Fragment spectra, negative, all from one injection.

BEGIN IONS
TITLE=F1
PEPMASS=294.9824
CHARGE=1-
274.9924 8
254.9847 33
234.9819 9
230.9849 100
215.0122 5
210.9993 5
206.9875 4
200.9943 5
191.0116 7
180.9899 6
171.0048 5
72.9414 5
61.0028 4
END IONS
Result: Likely inorganic or metal-containing ion. (p = 0.80). Elutes at 11.1 min. Collision energy 30.

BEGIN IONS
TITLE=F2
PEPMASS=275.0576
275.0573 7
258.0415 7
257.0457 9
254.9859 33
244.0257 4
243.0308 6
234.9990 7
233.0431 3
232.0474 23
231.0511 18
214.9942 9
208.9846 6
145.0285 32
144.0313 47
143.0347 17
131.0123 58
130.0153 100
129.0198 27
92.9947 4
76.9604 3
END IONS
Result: Reads as nickel adduct ion (NiC12H15N3O-). (p = 0.51). Elutes at 11.1 min. Collision energy 30.

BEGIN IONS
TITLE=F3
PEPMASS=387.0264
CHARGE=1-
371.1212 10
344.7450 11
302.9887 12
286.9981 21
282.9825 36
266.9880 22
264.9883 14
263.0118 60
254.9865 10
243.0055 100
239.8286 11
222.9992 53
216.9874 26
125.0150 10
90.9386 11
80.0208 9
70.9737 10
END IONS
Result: Tentative formulas, best first: C15H10F3N2O5S- (score 0.47, explains 75%). Elutes at 11.1 min. Collision energy 30.

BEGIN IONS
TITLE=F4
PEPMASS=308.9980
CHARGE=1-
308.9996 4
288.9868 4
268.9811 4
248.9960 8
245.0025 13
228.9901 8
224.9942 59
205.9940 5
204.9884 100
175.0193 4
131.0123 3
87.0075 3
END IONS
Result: Likely formula C6H5F7O2 ([M-H+HCOONa]-, ion C7H5F7NaO4-). This ion alone may not settle the call. (p = 0.70). Elutes at 11.1 min. Collision energy 30.
Assigned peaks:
m/z 224.9942 C6H3F5NaO2- (CH2F2O2 lost)
m/z 245.0025 C5H4F7O3- (C2HNaO lost)
m/z 248.9960 C7H3F6O3- (H2FNaO lost)

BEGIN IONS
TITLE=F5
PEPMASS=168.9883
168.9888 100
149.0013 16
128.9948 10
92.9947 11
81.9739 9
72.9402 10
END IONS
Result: Likely inorganic or metal-containing ion. A better scan would help confirm this. (p = 0.78). Elutes at 11.1 min. Collision energy 30.

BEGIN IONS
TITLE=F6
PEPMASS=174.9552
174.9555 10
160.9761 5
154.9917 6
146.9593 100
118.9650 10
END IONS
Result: Reads as calcium adduct ion (CaC3H3O6-). A better scan would help confirm this. (p = 0.83). Elutes at 11.1 min. Collision energy 30.

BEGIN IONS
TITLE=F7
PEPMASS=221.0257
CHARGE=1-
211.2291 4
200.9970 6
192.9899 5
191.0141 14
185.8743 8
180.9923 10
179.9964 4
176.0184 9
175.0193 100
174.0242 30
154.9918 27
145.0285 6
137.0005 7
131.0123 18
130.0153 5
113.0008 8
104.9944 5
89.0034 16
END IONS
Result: Precursor loses CH2O to 191.0141, CH2O2 to 175.0193. Elutes at 11.1 min. Collision energy 30.

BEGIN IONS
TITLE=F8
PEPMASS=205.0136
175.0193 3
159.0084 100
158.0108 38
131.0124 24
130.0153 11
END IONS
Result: Best ion formula, uncertain: C10H5O5-. This ion alone may not settle the call. Elutes at 11.2 min. Collision energy 30.

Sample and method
Organism: Homo sapiens
Mass spectrometer: Agilent 6545 QTOF
Study design: Metabolomic profiling of triple-negative breast cancer MDA-MB-231 cells with or without knockdown of the histone demethylase KDM2B. Control (empty vector) and shKDM2B cells were compared, with four biological replicates each, in positive and negative ionization modes.
Material: breast cancer cells
Genotype: control (empty vector)
Extract: 80% methanol
Strain: MDA-MB-231
Sample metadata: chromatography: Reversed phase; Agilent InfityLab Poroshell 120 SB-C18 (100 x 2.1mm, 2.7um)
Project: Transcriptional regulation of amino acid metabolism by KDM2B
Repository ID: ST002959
